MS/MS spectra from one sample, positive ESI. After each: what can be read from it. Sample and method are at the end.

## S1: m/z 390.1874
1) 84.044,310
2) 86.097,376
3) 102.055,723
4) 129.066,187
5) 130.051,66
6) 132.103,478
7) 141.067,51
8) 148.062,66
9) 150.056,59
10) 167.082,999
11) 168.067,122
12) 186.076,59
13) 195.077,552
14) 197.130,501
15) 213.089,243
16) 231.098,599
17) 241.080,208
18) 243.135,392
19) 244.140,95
Tentatively Glu-Glu-Ile, CCC(C)C(NC(=O)C(CCC(=O)O)NC(=O)C(N)CCC(=O)O)C(=O)O or a related isomer (C16H27N3O8, [M+H]+). Confidence 0.52. RT = 2.9 min.
Peak assignments: 243.135 C11H19N2O4+; 231.098 C9H15N2O5+; 213.089 C9H13N2O4+; 197.130 C10H17N2O2+; 195.077 C9H11N2O3+; 186.076 C8H12NO4+; 167.082 C8H11N2O2+; 150.056 C8H8NO2+; 148.062 C5H10NO4+; 141.067 C6H9N2O2+; 132.103 C6H14NO2+; 130.051 C5H8NO3+; 129.066 C5H9N2O2+; 102.055 C4H8NO2+; 86.097 C5H12N+; 84.044 C4H6NO+
Chance of each structure for C16H27N3O8 [M+H]+: Glu-Glu-Leu, CC(C)CC(NC(=O)C(CCC(=O)O)NC(=O)C(N)CCC(=O)O)C(=O)O, p=30%; Glu-Glu-Ile, CCC(C)C(NC(=O)C(CCC(=O)O)NC(=O)C(N)CCC(=O)O)C(=O)O, p=8%; other, p=62%

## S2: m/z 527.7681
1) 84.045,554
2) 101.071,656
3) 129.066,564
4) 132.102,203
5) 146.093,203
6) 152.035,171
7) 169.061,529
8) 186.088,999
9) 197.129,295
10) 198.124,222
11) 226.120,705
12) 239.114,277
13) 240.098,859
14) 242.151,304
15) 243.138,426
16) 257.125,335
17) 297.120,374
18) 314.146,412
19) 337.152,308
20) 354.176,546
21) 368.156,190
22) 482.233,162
Fragments with one fitting formula: 169.061 C7H9N2O3+, 146.093 C5H12N3O2+, 129.066 C5H9N2O2+, 101.071 C4H9N2O+, 84.045 C4H6NO+. RT = 3.3 min

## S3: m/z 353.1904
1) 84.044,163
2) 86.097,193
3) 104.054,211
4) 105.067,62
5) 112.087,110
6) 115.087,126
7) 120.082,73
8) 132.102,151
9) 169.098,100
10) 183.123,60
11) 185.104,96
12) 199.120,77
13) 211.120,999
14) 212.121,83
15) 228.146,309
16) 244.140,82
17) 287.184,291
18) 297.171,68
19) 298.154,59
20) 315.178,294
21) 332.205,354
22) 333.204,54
Fragments with one fitting formula: 120.082 C8H10N+, 115.087 C5H11N2O+, 112.087 C5H10N3+, 86.097 C5H12N+, 84.044 C4H6NO+. RT = 3.3 min

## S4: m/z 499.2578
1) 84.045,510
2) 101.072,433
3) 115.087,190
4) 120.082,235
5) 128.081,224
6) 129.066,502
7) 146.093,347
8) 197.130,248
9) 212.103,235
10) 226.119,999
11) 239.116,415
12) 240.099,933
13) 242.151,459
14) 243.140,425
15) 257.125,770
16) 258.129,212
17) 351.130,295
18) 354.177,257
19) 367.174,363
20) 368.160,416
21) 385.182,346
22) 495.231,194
Fragments with one fitting formula: 146.093 C5H12N3O2+, 129.066 C5H9N2O2+, 120.082 C8H10N+, 115.087 C5H11N2O+, 101.072 C4H9N2O+, 84.045 C4H6NO+. RT = 3.3 min

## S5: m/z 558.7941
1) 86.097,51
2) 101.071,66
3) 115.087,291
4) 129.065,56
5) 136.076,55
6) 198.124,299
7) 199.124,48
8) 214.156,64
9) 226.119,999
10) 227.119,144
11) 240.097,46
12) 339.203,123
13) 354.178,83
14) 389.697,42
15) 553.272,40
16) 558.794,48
Fragments with one fitting formula: 136.076 C8H10NO+, 115.087 C5H11N2O+, 101.071 C4H9N2O+, 86.097 C5H12N+. RT = 3.4 min

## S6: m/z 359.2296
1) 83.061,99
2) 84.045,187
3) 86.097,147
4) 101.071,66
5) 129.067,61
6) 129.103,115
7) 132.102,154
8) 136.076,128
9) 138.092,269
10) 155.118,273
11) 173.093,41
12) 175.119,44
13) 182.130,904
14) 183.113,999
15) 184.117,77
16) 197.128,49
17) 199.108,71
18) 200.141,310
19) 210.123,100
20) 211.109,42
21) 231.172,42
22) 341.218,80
Tentatively Gln-Val-Leu, CC(C)CC(NC(=O)C(NC(=O)C(N)CCC(N)=O)C(C)C)C(=O)O or a related isomer (C16H30N4O5, [M+H]+). Confidence 0.52. RT = 3.4 min.
Peak assignments: 341.218 C16H29N4O4+ (H2O lost); 231.172 C11H23N2O3+; 211.109 C10H15N2O3+; 200.141 C9H18N3O2+; 199.108 C9H15N2O3+; 197.128 C10H17N2O2+; 183.113 C9H15N2O2+; 182.130 C9H16N3O+; 175.119 C6H15N4O2+; 173.093 C7H13N2O3+; 155.118 C8H15N2O+; 138.092 C8H12NO+; 136.076 C8H10NO+; 132.102 C6H14NO2+; 129.103 C6H13N2O+; 129.067 C5H9N2O2+; 101.071 C4H9N2O+; 86.097 C5H12N+; 84.045 C4H6NO+; 83.061 C4H7N2+
Chance of each structure for C16H30N4O5 [M+H]+: Gln-Val-Leu, CC(C)CC(NC(=O)C(NC(=O)C(N)CCC(N)=O)C(C)C)C(=O)O, p=37%; Gln-Val-Ile, CCC(C)C(NC(=O)C(NC(=O)C(N)CCC(N)=O)C(C)C)C(=O)O, p=11%; other, p=52%

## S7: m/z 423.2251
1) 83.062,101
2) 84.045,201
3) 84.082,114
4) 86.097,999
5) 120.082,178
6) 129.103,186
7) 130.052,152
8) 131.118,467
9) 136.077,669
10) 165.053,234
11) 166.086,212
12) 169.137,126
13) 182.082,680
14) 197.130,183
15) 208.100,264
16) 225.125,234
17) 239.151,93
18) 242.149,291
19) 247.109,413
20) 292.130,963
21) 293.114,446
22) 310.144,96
Tentatively Leu-Gln-Tyr, CC(C)CC(N)C(=O)NC(CCC(N)=O)C(=O)NC(Cc1ccc(O)cc1)C(=O)O or a related isomer (C20H30N4O6, [M+H]+). Likely class: Polypeptides. Confidence 0.52. RT = 3.4 min.
Peak assignments: 310.144 C19H20NO3+; 293.114 C14H17N2O5+; 292.130 C14H18N3O4+; 247.109 C13H15N2O3+; 225.125 C11H17N2O3+; 208.100 C14H12N2+•; 197.130 C10H17N2O2+; 182.082 C9H12NO3+; 166.086 C9H12NO2+; 165.053 C7H7N3O2+•; 136.077 C8H10NO+; 131.118 C6H15N2O+; 129.103 C6H13N2O+; 120.082 C8H10N+; 86.097 C5H12N+; 84.082 C5H10N+; 84.045 C4H6NO+
Chance of each structure for C20H30N4O6 [M+H]+: Leu-Gln-Tyr, CC(C)CC(N)C(=O)NC(CCC(N)=O)C(=O)NC(Cc1ccc(O)cc1)C(=O)O, p=41%; Ile-Gln-Tyr, CCC(C)C(N)C(=O)NC(CCC(N)=O)C(=O)NC(Cc1ccc(O)cc1)C(=O)O, p=16%; other, p=43%

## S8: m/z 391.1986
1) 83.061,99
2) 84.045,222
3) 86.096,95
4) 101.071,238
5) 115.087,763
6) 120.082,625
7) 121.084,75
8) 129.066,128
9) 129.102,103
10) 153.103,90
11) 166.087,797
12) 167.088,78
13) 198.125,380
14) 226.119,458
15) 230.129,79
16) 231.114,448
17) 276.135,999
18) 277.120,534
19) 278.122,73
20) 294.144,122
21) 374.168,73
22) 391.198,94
Tentatively Pro-Gln-Phe, NC(=O)CCC(NC(=O)C1CCCN1)C(=O)NC(Cc1ccccc1)C(=O)O or a related isomer (C19H26N4O5, [M+H]+). Confidence 0.66. RT = 3.4 min.
Peak assignments: 391.198 precursor; 277.120 C14H17N2O4+; 276.135 C14H18N3O3+; 231.114 C13H15N2O2+; 230.129 C13H16N3O+; 226.119 C10H16N3O3+; 198.125 C9H16N3O2+; 166.087 C9H12NO2+; 153.103 C8H13N2O+; 129.102 C6H13N2O+; 129.066 C5H9N2O2+; 120.082 C8H10N+; 115.087 C5H11N2O+; 101.071 C4H9N2O+; 86.096 C5H12N+; 84.045 C4H6NO+; 83.061 C4H7N2+
Chance of each structure for C19H26N4O5 [M+H]+: Pro-Gln-Phe, NC(=O)CCC(NC(=O)C1CCCN1)C(=O)NC(Cc1ccccc1)C(=O)O, p=66%; NC(CCC(=O)NC(=O)C1CCCN1)C(=O)NC(Cc1ccccc1)C(=O)O (in silico), p=3%; other, p=31%

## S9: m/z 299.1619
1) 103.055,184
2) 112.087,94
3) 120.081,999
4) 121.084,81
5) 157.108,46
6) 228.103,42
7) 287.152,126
Ranked ion formulas (unconfirmed): C15H19N6O+ (61% of fragment height). Fragments with one fitting formula: 120.081 C8H10N+, 112.087 C5H10N3+, 103.055 C8H7+. RT = 3.5 min

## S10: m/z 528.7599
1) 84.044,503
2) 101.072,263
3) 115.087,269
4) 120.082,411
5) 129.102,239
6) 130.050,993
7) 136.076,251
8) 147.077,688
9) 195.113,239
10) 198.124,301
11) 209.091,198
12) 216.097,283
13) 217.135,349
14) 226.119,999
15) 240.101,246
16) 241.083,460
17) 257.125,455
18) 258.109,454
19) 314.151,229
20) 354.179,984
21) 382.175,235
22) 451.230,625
Fragments with one fitting formula: 147.077 C5H11N2O3+, 136.076 C8H10NO+, 130.050 C5H8NO3+, 120.082 C8H10N+, 115.087 C5H11N2O+, 101.072 C4H9N2O+, 84.044 C4H6NO+. RT = 3.5 min

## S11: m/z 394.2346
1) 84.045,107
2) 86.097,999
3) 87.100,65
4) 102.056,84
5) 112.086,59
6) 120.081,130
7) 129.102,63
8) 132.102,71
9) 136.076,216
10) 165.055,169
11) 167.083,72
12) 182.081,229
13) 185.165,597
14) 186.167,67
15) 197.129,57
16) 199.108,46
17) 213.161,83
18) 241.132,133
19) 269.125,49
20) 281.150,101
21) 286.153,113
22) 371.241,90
Tentatively Val-Ile-Tyr, CCC(C)C(NC(=O)C(N)C(C)C)C(=O)NC(Cc1ccc(O)cc1)C(=O)O or a related isomer (C20H31N3O5, [M+H]+). Likely class: Polypeptides. Confidence 0.51. RT = 3.6 min.
Peak assignments: 286.153 C13H22N2O5+•; 281.150 C14H21N2O4+; 241.132 C12H19NO4+•; 213.161 C11H21N2O2+; 199.108 C9H15N2O3+; 197.129 C10H17N2O2+; 185.165 C10H21N2O+; 182.081 C9H12NO3+; 165.055 C9H9O3+; 136.076 C8H10NO+; 132.102 C6H14NO2+; 129.102 C6H13N2O+; 120.081 C8H10N+; 102.056 C4H8NO2+; 86.097 C5H12N+; 84.045 C4H6NO+

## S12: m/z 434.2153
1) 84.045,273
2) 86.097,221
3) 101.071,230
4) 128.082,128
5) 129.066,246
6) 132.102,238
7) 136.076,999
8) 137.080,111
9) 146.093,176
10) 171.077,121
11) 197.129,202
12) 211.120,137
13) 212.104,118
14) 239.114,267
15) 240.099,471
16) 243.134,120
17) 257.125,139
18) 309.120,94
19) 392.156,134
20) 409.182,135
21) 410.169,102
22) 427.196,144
Fragments with one fitting formula: 171.077 C7H11N2O3+, 132.102 C6H14NO2+, 129.066 C5H9N2O2+, 128.082 C5H10N3O+, 101.071 C4H9N2O+, 86.097 C5H12N+, 84.045 C4H6NO+. RT = 3.7 min

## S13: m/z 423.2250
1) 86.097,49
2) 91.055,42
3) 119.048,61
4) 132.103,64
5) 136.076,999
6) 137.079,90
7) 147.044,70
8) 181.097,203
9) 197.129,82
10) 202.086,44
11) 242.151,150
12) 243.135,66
Tentatively Tyr-Gln-Leu, CC(C)CC(NC(=O)C(CCC(N)=O)NC(=O)C(N)Cc1ccc(O)cc1)C(=O)O or a related isomer (C20H30N4O6, [M+H]+). Likely class: Carboxylic acids and derivatives. Confidence 0.52. RT = 3.7 min.
Peak assignments: 243.135 C11H19N2O4+; 242.151 C11H20N3O3+; 202.086 C12H12NO2+; 197.129 C10H17N2O2+; 181.097 C9H13N2O2+; 147.044 C9H7O2+; 136.076 C8H10NO+; 132.103 C6H14NO2+; 91.055 C7H7+; 86.097 C5H12N+
Chance of each structure for C20H30N4O6 [M+H]+: Tyr-Gln-Leu, CC(C)CC(NC(=O)C(CCC(N)=O)NC(=O)C(N)Cc1ccc(O)cc1)C(=O)O, p=34%; Tyr-Gln-Ile, CCC(C)C(NC(=O)C(CCC(N)=O)NC(=O)C(N)Cc1ccc(O)cc1)C(=O)O, p=11%; other, p=55%

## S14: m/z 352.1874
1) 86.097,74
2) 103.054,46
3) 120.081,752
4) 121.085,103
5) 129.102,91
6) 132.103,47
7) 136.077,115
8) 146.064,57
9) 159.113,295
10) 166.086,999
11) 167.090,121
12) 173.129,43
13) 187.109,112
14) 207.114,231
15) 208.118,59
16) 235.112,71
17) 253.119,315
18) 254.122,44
Tentatively Val-Ser-Phe, CC(C)C(N)C(=O)NC(CO)C(=O)NC(Cc1ccccc1)C(=O)O or a related isomer (C17H25N3O5, [M+H]+). Likely class: Polypeptides. Confidence 0.55. RT = 3.7 min.
Peak assignments: 253.119 C12H17N2O4+ (C5H9NO lost); 207.114 C11H15N2O2+; 187.109 C8H15N2O3+; 173.129 C8H17N2O2+; 166.086 C9H12NO2+; 159.113 C7H15N2O2+; 136.077 C8H10NO+; 132.103 C6H14NO2+; 129.102 C6H13N2O+; 120.081 C8H10N+; 103.054 C8H7+; 86.097 C5H12N+
Chance of each structure for C17H25N3O5 [M+H]+: Val-Ser-Phe, CC(C)C(N)C(=O)NC(CO)C(=O)NC(Cc1ccccc1)C(=O)O, p=55%; other, p=45%

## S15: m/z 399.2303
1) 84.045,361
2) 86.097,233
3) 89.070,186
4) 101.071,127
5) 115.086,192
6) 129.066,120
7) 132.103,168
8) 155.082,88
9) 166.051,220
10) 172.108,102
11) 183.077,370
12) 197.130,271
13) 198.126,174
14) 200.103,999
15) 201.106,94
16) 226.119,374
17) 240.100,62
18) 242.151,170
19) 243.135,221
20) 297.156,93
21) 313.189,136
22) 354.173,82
Fragments with one fitting formula: 132.103 C6H14NO2+, 129.066 C5H9N2O2+, 115.086 C5H11N2O+, 101.071 C4H9N2O+, 89.070 C3H9N2O+, 86.097 C5H12N+, 84.045 C4H6NO+. RT = 3.8 min

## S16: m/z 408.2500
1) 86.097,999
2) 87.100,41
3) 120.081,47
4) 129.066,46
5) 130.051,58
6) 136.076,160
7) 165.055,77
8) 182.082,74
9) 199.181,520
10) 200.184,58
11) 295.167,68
Tentatively Leu-Ile-Tyr, CCC(C)C(NC(=O)C(N)CC(C)C)C(=O)NC(Cc1ccc(O)cc1)C(=O)O or a related isomer (C21H33N3O5, [M+H]+). Likely class: Polypeptides. Confidence 0.52. RT = 3.8 min.
Peak assignments: 295.167 C15H23N2O4+; 199.181 C11H23N2O+; 182.082 C9H12NO3+; 165.055 C9H9O3+; 136.076 C8H10NO+; 130.051 C5H8NO3+; 129.066 C5H9N2O2+; 120.081 C8H10N+; 86.097 C5H12N+
Chance of each structure for C21H33N3O5 [M+H]+: Leu-Leu-Tyr, CC(C)CC(N)C(=O)NC(CC(C)C)C(=O)NC(Cc1ccc(O)cc1)C(=O)O, p=16%; Ile-Leu-Tyr, CCC(C)C(N)C(=O)NC(CC(C)C)C(=O)NC(Cc1ccc(O)cc1)C(=O)O, p=9%; Leu-Ile-Tyr, CCC(C)C(NC(=O)C(N)CC(C)C)C(=O)NC(Cc1ccc(O)cc1)C(=O)O, p=6%; Ile-Ile-Tyr, CCC(C)C(N)C(=O)NC(C(=O)NC(Cc1ccc(O)cc1)C(=O)O)C(C)CC, p=4%; other, p=65%

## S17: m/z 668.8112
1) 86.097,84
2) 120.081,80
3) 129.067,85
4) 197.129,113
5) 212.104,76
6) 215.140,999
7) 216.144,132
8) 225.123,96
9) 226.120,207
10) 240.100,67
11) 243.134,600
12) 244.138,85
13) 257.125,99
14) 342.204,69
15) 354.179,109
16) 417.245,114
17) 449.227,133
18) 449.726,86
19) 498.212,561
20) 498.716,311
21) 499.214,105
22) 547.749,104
Fragments with one fitting formula: 129.067 C5H9N2O2+, 120.081 C8H10N+, 86.097 C5H12N+. RT = 3.8 min

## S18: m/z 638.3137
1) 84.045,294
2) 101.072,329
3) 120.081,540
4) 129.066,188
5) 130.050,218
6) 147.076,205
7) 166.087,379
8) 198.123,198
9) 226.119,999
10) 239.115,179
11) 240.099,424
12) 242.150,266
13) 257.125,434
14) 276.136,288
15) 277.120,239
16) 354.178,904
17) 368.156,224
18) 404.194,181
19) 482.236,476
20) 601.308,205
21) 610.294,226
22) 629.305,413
Fragments with one fitting formula: 147.076 C5H11N2O3+, 130.050 C5H8NO3+, 129.066 C5H9N2O2+, 120.081 C8H10N+, 101.072 C4H9N2O+, 84.045 C4H6NO+. RT = 3.8 min

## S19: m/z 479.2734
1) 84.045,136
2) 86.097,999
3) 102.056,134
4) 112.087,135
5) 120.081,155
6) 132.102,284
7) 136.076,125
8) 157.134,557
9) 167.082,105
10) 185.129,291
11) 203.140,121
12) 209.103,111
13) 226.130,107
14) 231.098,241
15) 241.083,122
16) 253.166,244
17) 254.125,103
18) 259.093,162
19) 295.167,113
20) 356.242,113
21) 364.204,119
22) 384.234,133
Fragments with one fitting formula: 157.134 C8H17N2O+, 120.081 C8H10N+, 112.087 C5H10N3+, 102.056 C4H8NO2+, 86.097 C5H12N+, 84.045 C4H6NO+. RT = 3.9 min

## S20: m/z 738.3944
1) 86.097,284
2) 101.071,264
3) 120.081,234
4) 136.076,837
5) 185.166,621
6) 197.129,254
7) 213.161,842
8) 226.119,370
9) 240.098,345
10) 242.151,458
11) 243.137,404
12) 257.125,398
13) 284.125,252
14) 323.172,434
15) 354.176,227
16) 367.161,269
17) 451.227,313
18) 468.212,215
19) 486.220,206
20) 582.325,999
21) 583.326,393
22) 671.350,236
Fragments with one fitting formula: 120.081 C8H10N+, 101.071 C4H9N2O+, 86.097 C5H12N+. RT = 3.9 min

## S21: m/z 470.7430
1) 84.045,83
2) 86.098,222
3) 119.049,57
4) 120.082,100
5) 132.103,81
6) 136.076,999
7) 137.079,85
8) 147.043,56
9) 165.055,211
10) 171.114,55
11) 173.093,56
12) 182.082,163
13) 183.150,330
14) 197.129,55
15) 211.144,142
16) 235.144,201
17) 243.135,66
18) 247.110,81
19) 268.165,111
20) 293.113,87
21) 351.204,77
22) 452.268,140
Fragments with one fitting formula: 132.103 C6H14NO2+, 120.082 C8H10N+, 86.098 C5H12N+, 84.045 C4H6NO+. RT = 3.9 min

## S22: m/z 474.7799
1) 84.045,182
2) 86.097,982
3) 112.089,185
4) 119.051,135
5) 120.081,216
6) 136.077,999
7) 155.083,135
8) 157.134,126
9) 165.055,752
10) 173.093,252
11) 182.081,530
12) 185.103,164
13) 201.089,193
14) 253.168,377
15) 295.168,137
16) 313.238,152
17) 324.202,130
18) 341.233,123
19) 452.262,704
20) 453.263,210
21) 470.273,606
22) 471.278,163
Fragments with one fitting formula: 157.134 C8H17N2O+, 136.077 C8H10NO+, 120.081 C8H10N+, 86.097 C5H12N+, 84.045 C4H6NO+. RT = 4.0 min

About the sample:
Species: Kyphosus
Mass spectrometer: maXis
Study design: Untargeted LC-MS/MS of digesta from gut subsections of Kyphosus fish (stomach, midgut, hindgut, pyloric caeca) to describe how gut metabolomes change along the gastrointestinal tract. The design is observational, with five fish sampled at several gut positions, paired with 16S microbiota profiling.
Extract: 50% MeOH/H2O
Gut section: stomach
Method: polar C18, ESI positive, DDA, maXis HD
Material: gut digesta
Study: Fishgut Samples from Kona June 2019
Keywords: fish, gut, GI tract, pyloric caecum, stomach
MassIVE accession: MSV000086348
